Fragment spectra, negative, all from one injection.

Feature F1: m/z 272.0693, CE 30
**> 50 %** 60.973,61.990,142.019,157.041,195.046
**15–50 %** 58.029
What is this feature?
Best ion formula, uncertain: C10H14N3O4S-. This scan alone may not settle the call. tR 304 s.
Assigned peaks: 58.029 C2H4NO-; 142.019 C2H8NO4S- (C8H6N2 lost); 157.041 C9H5N2O- (CH9NO3S lost); 195.046 C5H11N2O4S- (C5H3N lost)

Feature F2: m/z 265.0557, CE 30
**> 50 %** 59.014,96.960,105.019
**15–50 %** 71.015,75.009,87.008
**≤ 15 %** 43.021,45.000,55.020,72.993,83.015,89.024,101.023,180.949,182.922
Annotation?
C13H13O4S-; most likely C13H14O4S as [M-H]-. No structure assigned. This scan alone may not settle the call. tR 306 s.
Assigned peaks: 55.020 C3H3O-; 59.014 C2H3O2-; 71.015 C3H3O2- (C10H10O2S lost); 72.993 C2HO3- (C11H12OS lost); 75.009 C2H3O3- (C11H10OS lost); 83.015 C4H3O2- (C9H10O2S lost); 87.008 C3H3O3- (C10H10OS lost); 89.024 C3H5O3- (C10H8OS lost); 96.960 HO4S- (C13H12 lost); 101.023 C4H5O3- (C9H8OS lost); 105.019 C3H5O4- (C10H8S lost)

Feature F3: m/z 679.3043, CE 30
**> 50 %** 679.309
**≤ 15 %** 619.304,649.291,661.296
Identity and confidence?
C40H43N2O8-; most likely C40H44N2O8 as [M-H]-. No structure assigned. tR 307 s.
Assigned peaks: 649.291 C39H41N2O7- (CH2O lost); 661.296 C40H41N2O7- (H2O lost); 679.309 C40H43N2O8- (precursor)
Candidates for C40H44N2O8 [M-H]-, with the chance of each: O=C1CCC2(O)C3Cc4cc(-c5cc6c7c(c5O)OC5C(=O)CCC8(O)C(C6)N(CC6CC6)CCC758)c(O)c5c4C2(CCN3CC2CC2)C1O5 (0.50); not listed (0.50)

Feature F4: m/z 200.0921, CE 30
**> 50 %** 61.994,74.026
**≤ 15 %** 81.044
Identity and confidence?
Best ion formula, uncertain: C9H14NO4-. This scan alone may not settle the call. Some main peaks are unassigned, so the spectrum may be mixed. tR 307 s.

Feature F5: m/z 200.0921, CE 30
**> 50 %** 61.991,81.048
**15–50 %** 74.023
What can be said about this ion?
Best ion formula, uncertain: C9H14NO4-. This scan alone may not settle the call. Some main peaks are unassigned, so the spectrum may be mixed. tR 308 s.

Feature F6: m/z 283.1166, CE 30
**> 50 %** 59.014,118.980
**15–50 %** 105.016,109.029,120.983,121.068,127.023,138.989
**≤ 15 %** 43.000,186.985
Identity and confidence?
Best ion formula, uncertain: C14H19O6-. This scan alone may not settle the call. The spectrum may be mixed. tR 309 s.
Assigned peaks: 59.014 C2H3O2-; 109.029 C6H5O2- (C8H14O4 lost); 121.068 C8H9O- (C6H10O5 lost); 127.023 C2H7O6- (C12H12 lost)

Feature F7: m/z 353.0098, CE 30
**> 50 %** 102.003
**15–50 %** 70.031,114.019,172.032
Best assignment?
C10H13N2O8S2-; most likely C10H14N2O8S2 as [M-H]-. No structure assigned. This scan alone may not settle the call. tR 313 s.
Assigned peaks: 70.031 C3H4NO-; 102.003 C3H4NOS-; 114.019 C4H4NO3-

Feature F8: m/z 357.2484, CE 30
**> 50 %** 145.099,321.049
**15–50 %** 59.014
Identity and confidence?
[M-H]- of C17H34N4O4; a weak lead is leucylvalyllysine, CC(C)CC(N)C(=O)NC(C(=O)NC(CCCCN)C(=O)O)C(C)C or something close to it. This scan alone may not settle the call. The spectrum may be mixed. tR 313 s.
Assigned peaks: 59.014 C2H3O2-; 145.099 C6H13N2O2-
Candidates for C17H34N4O4 [M-H]-, with the chance of each: VLK, CC(C)CC(NC(=O)C(N)C(C)C)C(=O)NC(CCCCN)C(=O)O (0.21); leucylvalyllysine, CC(C)CC(N)C(=O)NC(C(=O)NC(CCCCN)C(=O)O)C(C)C (0.07); not listed (0.72)

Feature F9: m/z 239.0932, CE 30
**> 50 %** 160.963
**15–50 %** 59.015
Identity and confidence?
Best ion formula, uncertain: C12H15O5-. This scan alone may not settle the call. Some main peaks are unassigned, so the spectrum may be mixed. tR 314 s.

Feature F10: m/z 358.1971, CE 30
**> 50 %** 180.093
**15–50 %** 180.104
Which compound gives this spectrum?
[M-H]- of C16H29N3O6; a weak lead is Glu-Val-Leu, CC(C)CC(NC(=O)C(NC(=O)C(N)CCC(=O)O)C(C)C)C(=O)O or something close to it. This scan alone may not settle the call. tR 316 s.
Assigned peaks: 180.104 C10H14NO2- (C6H14N2O4 lost)
Candidates for C16H29N3O6 [M-H]-, with the chance of each: Glu-Val-Leu, CC(C)CC(NC(=O)C(NC(=O)C(N)CCC(=O)O)C(C)C)C(=O)O (0.09); Glu-Val-Ile, CCC(C)C(NC(=O)C(NC(=O)C(N)CCC(=O)O)C(C)C)C(=O)O (0.07); not listed (0.84)

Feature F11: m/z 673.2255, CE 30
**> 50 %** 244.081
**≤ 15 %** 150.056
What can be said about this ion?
Best ion formula, uncertain: C25H41N2O19-. This scan alone may not settle the call. tR 317 s.

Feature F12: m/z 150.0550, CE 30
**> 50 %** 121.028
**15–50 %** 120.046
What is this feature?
C8H8NO2-; most likely C8H9NO2 as [M-H]-. No structure assigned. This scan alone may not settle the call. tR 317 s.
Assigned peaks: 120.046 C7H6NO- (CH2O lost); 121.028 C7H5O2- (CH3N lost)

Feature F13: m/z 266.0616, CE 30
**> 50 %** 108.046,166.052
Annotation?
C10H13NNaO6-; most likely C10H15NO6 as [M+Na-2H]-. No structure assigned. Another ion of the same compound would help confirm this. tR 318 s.
Assigned peaks: 108.046 C6H6NO- (C4H7NaO5 lost); 166.052 C8H8NO3- (C2H5NaO3 lost)

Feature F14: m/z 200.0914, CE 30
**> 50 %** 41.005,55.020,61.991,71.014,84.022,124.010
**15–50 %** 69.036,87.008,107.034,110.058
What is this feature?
Ion formula C9H14NO4-; adduct and structure open. This scan alone may not settle the call. tR 319 s.
Assigned peaks: 41.005 C2HO- (C7H13NO3 lost); 55.020 C3H3O- (C6H11NO3 lost); 69.036 C4H5O- (C5H9NO3 lost); 71.014 C3H3O2- (C6H11NO2 lost); 87.008 C3H3O3- (C6H11NO lost); 107.034 C3H7O4- (C6H7N lost)

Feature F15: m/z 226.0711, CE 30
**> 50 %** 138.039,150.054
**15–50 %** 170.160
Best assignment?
Best ion formula, uncertain: C10H12NO5-. Another ion of the same compound would help confirm this. tR 319 s.

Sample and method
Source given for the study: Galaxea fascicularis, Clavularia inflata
Mass spectrometer: ABI Sciex 6600 TripleTOF
Time: 72 h
Material: whole coral holobiont
Treatment: heat stress (33 °C)
Method: HILIC, negative mode
Run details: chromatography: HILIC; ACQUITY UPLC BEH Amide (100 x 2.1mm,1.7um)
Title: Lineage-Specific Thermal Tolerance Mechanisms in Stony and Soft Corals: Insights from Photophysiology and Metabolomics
